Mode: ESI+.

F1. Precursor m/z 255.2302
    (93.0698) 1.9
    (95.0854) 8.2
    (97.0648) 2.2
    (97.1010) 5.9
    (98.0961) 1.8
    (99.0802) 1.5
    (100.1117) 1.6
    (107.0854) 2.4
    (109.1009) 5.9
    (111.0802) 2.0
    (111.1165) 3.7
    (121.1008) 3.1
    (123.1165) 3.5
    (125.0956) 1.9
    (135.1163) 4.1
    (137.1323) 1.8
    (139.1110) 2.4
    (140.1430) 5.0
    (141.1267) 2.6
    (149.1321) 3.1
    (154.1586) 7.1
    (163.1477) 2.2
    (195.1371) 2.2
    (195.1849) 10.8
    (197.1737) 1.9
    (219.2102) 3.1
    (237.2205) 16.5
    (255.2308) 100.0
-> Likely formula C16H30O2 ([M+H]+, ion C16H31O2+). Confidence 0.73. Observed at 20.3 min.
Peaks: 255.2308 = precursor | 237.2205 = C16H29O+ loss of H2O | 219.2102 = C16H27+ loss of 2 H2O | 141.1267 = C9H17O+ loss of C7H14O | 139.1110 = C9H15O+ loss of C7H16O | 137.1323 = C10H17+ loss of C6H14O2 | 135.1163 = C10H15+ loss of C6H16O2 | 125.0956 = C8H13O+ loss of C8H18O | 123.1165 = C9H15+ loss of C7H16O2 | 121.1008 = C9H13+ loss of C7H18O2 | 111.1165 = C8H15+ loss of C8H16O2 | 111.0802 = C7H11O+ loss of C9H20O | 109.1009 = C8H13+ loss of C8H18O2 | 107.0854 = C8H11+ loss of C8H20O2 | 99.0802 = C6H11O+ loss of C10H20O | 97.1010 = C7H13+ loss of C9H18O2 | 97.0648 = C6H9O+ loss of C10H22O | 95.0854 = C7H11+ loss of C9H20O2 | 93.0698 = C7H9+ loss of C9H22O2

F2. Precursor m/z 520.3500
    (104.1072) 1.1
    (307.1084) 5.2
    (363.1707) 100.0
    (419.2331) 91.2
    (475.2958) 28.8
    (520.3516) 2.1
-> Tentatively bis(2,4-ditert-butylphenyl) ethyl phosphate, CCOP(=O)(Oc1ccc(C(C)(C)C)cc1C(C)(C)C)Oc1ccc(C(C)(C)C)cc1C(C)(C)C (C30H47O4P, [M+NH4]+). A better scan would help confirm this. Confidence 0.55. Observed at 20.3 min.
Candidates for C30H47O4P [M+NH4]+, with the chance of each: bis(2,4-ditert-butylphenyl) ethyl phosphate, CCOP(=O)(Oc1ccc(C(C)(C)C)cc1C(C)(C)C)Oc1ccc(C(C)(C)C)cc1C(C)(C)C: 55% | other: 45%
Peaks: 520.3516 = precursor | 475.2958 = C28H44O4P+ loss of C2H7N | 419.2331 = C24H36O4P+ loss of C6H15N | 363.1707 = C20H28O4P+ loss of C10H23N | 307.1084 = C16H20O4P+

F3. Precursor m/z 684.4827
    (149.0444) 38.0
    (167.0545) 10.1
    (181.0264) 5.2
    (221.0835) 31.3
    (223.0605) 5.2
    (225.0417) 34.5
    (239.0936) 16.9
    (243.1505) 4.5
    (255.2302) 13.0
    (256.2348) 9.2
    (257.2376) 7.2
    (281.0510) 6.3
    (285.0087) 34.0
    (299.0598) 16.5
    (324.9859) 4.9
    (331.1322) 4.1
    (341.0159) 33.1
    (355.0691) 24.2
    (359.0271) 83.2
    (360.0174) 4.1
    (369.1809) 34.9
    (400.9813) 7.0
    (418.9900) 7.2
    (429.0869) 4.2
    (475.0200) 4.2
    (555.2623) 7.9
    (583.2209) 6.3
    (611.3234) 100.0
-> Likely siloxane background ion. Confidence 0.95. Observed at 20.3 min.

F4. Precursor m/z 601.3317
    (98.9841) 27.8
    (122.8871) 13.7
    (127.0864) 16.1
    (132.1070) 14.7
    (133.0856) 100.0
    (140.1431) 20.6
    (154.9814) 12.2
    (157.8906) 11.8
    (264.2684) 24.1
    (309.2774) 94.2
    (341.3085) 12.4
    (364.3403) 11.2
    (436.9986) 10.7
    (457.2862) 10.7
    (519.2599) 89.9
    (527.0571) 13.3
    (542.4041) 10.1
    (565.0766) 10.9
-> By mass alone: 140.1431 C9H18N+, 133.0856 C6H13O3+, 127.0864 C6H11N2O+. Often a marker: 133.0856 (polyethylene glycol unit); isomers are possible. Observed at 20.4 min.

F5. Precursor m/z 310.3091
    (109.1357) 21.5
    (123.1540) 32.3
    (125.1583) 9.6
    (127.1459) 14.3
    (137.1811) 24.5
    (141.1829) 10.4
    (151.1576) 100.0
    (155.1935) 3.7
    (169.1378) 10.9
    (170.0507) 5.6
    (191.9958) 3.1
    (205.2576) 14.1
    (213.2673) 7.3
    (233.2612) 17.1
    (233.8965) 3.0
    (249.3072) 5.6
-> The ion is C20H40NO+. A better scan would help confirm this. Some main peaks are unassigned, so the spectrum may be mixed. Observed at 20.6 min.

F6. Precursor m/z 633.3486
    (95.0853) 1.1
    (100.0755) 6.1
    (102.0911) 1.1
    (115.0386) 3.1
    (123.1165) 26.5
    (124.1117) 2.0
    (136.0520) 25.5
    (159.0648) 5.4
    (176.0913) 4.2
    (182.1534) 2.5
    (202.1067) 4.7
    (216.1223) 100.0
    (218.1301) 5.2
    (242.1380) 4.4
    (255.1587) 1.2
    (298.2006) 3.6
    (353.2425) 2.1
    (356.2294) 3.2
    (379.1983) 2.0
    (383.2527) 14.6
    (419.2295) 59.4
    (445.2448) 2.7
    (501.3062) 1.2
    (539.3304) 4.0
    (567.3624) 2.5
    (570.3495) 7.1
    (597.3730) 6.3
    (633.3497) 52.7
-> By mass alone: 123.1165 C9H15+, 100.0755 C5H10NO+. Observed at 20.7 min.

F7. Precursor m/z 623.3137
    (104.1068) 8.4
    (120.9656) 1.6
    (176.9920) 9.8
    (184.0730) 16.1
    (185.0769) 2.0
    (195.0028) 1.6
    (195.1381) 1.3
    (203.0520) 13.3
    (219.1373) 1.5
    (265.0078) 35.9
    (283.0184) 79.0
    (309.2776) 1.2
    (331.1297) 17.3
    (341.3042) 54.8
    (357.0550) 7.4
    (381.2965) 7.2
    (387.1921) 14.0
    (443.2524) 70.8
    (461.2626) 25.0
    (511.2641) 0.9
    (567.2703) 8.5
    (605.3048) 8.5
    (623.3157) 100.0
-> Probably LPI 18:0, C27H53O12P, as [M+Na]+. Confidence 0.73. Observed at 20.8 min.
Peaks: 623.3157 = precursor | 605.3048 = C27H51NaO11P+ loss of H2O | 461.2626 = C21H43NaO7P+ loss of C6H10O5 | 443.2524 = C21H41NaO6P+ loss of C6H12O6 | 381.2965 = C21H42NaO4+ | 357.0550 = C9H19NaO11P+ | 341.3042 = C21H41O3+ | 283.0184 = C6H13NaO9P+ | 265.0078 = C6H11NaO8P+ | 203.0520 = C6H12NaO6+ | 184.0730 = C9H12O4+• | 176.9920 = C3H7NaO5P+

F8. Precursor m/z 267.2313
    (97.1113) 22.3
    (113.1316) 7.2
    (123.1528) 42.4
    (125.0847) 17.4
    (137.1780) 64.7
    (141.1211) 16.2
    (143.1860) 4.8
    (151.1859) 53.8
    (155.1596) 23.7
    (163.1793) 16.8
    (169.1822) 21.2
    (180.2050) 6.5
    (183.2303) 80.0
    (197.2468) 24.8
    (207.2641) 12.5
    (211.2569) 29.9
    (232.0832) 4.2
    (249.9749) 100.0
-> The ion is C17H31O2+. A better scan would help confirm this. Some main peaks are unassigned, so the spectrum may be mixed. Observed at 20.8 min.

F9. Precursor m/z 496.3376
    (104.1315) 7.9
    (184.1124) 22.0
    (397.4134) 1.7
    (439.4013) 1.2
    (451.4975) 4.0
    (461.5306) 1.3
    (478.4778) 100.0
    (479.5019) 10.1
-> Ion formula probably C24H51NO7P+. Some main peaks are unassigned, so the spectrum may be mixed. Observed at 20.8 min.

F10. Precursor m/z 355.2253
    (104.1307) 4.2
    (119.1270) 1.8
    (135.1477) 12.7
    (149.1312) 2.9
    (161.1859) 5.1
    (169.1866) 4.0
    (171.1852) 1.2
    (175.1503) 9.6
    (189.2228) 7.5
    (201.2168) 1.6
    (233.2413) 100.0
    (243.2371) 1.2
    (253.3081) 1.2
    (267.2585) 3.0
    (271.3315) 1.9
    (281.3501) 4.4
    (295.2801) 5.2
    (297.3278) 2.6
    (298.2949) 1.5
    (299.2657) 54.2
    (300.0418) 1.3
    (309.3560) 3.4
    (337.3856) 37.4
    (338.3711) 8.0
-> The ion is C23H31O3+. A better scan would help confirm this. Some main peaks are unassigned, so the spectrum may be mixed. Observed at 20.9 min.

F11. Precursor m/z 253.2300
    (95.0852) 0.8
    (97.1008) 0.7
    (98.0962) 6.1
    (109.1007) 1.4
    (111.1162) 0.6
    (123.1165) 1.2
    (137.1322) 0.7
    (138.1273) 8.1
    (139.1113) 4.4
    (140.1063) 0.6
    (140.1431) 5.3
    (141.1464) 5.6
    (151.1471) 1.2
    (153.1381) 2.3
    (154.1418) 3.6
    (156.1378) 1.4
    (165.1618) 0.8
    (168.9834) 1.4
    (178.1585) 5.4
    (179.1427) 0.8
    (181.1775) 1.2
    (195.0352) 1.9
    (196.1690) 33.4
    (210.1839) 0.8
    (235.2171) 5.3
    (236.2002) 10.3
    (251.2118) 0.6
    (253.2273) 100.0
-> Not annotated. Observed at 20.9 min.

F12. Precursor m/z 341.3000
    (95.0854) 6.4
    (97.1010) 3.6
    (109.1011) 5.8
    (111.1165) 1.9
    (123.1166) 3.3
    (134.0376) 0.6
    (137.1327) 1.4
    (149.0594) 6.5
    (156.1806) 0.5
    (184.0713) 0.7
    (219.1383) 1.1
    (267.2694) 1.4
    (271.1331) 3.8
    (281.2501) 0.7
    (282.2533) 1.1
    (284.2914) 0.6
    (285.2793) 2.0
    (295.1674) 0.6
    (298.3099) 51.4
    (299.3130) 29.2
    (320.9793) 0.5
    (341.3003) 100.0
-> By mass alone: 123.1166 C9H15+, 109.1011 C8H13+, 97.1010 C7H13+, 95.0854 C7H11+. Observed at 20.9 min.

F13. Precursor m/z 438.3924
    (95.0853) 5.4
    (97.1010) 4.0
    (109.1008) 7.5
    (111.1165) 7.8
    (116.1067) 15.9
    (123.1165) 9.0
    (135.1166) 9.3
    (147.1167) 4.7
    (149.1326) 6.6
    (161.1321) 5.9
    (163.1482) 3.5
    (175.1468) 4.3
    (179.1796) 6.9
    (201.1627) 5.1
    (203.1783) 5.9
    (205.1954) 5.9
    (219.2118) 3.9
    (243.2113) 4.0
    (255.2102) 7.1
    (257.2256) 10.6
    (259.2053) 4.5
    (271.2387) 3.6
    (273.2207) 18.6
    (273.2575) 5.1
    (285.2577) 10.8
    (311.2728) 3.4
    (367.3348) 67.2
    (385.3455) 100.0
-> Likely formula C27H48O3 ([M+NH4]+, ion C27H52NO3+). Class: Steroids and steroid derivatives. Confidence 0.80. Observed at 21.0 min.
Candidates for C27H48O3 [M+NH4]+, with the chance of each: Cholestane-3,5,6-triol, CC(C)CCCC(C)C1CCC2C3CC(O)C4(O)CC(O)CCC4(C)C3CCC12C: 7% | 5beta-Cholestane-3beta,7alpha,25-triol, CC(CCCC(C)(C)O)C1CCC2C3C(O)CC4CC(O)CCC4(C)C3CCC12C: 4% | 5beta-cholestane-3alpha,7alpha,12alpha-triol, CC(C)CCCC(C)C1CCC2C3C(O)CC4CC(O)CCC4(C)C3CC(O)C12C: 4% | other: 85%
Peaks: 385.3455 = C27H45O+ loss of 2 H2O + NH3 | 367.3348 = C27H43+ loss of H9NO3 | 205.1954 = C15H25+ | 203.1783 = C15H23+ | 201.1627 = C15H21+ | 179.1796 = C13H23+ | 175.1468 = C13H19+ | 161.1321 = C12H17+ | 149.1326 = C11H17+ | 147.1167 = C11H15+ | 135.1166 = C10H15+ | 123.1165 = C9H15+ | 111.1165 = C8H15+ | 109.1008 = C8H13+ | 95.0853 = C7H11+

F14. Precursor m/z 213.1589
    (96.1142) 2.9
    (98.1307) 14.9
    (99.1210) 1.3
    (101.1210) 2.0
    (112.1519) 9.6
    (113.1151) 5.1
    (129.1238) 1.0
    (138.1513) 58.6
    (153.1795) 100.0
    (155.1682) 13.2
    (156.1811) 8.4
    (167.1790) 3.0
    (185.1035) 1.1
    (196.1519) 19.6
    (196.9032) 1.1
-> Ion formula probably C11H21N2O2+. Some main peaks are unassigned, so the spectrum may be mixed. Observed at 21.0 min.

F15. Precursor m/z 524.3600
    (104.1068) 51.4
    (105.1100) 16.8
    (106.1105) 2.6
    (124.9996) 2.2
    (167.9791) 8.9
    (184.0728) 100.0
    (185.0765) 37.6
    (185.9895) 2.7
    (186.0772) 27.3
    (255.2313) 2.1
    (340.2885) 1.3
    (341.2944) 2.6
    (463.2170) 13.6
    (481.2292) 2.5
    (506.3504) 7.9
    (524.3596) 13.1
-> Ion formula probably C26H53NO7P+. The selected precursor is its M+2 isotope peak. Confidence 0.82. Observed at 21.1 min.

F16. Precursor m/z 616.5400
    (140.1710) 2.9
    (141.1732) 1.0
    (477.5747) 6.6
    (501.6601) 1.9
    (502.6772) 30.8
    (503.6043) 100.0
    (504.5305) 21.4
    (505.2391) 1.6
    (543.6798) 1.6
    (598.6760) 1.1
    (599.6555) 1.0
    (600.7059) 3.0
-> Likely inorganic or metal-containing ion. Confidence 0.65. Observed at 21.2 min.

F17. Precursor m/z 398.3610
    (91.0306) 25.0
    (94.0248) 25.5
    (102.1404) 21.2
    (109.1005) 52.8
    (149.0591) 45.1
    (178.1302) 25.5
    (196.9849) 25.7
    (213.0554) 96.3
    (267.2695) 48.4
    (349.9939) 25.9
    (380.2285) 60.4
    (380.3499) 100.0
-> The ion is C24H48NO3+. Observed at 21.4 min.

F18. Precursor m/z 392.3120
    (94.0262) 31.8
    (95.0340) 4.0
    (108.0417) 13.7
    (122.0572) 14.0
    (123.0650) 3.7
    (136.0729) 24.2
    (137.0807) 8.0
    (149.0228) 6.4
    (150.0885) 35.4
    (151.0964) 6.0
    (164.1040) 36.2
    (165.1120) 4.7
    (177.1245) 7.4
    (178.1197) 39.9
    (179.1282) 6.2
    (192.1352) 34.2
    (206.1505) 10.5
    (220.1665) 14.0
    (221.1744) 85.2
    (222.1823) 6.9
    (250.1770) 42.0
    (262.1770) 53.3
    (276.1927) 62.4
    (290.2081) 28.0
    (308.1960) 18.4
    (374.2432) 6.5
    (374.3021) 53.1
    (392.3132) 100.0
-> Neutral losses: H2O to 374.3021. Candidate ion formulas, none certain: C22H43NNaO3+ (score 0.16, explains 96%). Observed at 21.6 min.

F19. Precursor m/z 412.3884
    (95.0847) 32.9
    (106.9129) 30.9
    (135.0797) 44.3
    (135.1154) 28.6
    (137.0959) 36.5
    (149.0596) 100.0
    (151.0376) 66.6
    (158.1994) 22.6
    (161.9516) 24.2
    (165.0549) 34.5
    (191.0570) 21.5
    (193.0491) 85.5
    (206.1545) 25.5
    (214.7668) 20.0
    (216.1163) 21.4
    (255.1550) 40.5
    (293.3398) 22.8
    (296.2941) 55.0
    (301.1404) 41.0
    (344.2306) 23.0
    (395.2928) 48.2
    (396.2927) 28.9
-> By mass alone: 137.0959 C9H13O+, 95.0847 C7H11+. Observed at 21.6 min.

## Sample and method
Source: Homo sapiens
Instrument: LTQ Orbitrap Velos
Study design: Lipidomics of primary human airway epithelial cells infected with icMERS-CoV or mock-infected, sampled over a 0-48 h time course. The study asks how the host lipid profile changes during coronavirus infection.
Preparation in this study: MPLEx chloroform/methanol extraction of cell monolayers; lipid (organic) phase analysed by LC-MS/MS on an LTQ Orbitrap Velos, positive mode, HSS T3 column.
Sample metadata: method: lipidomics LC-MS/MS positive mode, HSS T3 column, LTQ Orbitrap Velos; treatment: icMERS-CoV infection; material: primary human airway epithelial cells; time: 36 h
Title: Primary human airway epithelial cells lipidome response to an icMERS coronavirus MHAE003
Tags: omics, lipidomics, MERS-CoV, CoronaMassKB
